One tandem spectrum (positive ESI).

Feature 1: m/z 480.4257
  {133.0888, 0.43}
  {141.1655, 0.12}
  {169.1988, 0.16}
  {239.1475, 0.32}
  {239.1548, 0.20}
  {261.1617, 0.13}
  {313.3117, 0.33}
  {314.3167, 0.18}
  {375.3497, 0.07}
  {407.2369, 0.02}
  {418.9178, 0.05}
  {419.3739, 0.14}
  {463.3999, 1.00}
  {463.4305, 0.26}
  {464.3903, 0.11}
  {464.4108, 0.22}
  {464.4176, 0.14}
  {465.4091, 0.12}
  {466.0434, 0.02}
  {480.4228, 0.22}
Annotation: Best ion formula, uncertain: C26H58NO6+.
Peaks: 239.1475 C10H23O6+; 419.3739 C24H51O5+ loss of C2H7NO; 463.3999 C26H55O6+ loss of NH3; 464.3903 C25H54NO6+ loss of CH4; 480.4228 C26H58NO6+ precursor

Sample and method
The study covers: Penicillium atramentosum, Vibrio cholerae O1 biovar El Tor
Instrument: timsTOF fleX
Study design: Raw timsTOF fleX data were converted to open formats (mzML, imzML) with the TIMSCONVERT workflow to preserve ion mobility data. Samples include extracts from Penicillium atramentosum and Vibrio cholerae, alongside a methanol solvent control.
Preparation in this study: LC-TIMS-MS/MS and MALDI-TIMS-qTOF imaging on a timsTOF fleX; samples at 1 mg/mL in methanol.
Method: timsTOF fleX
Title: TIMSCONVERT Raw Data LC-TIMS-MS/MS MALDI-TIMS-qTOF-DD MAALDI-TIMS-qTOF-IMS
Keywords: timsconvert, penicillium, vibrio cholerae
Accession: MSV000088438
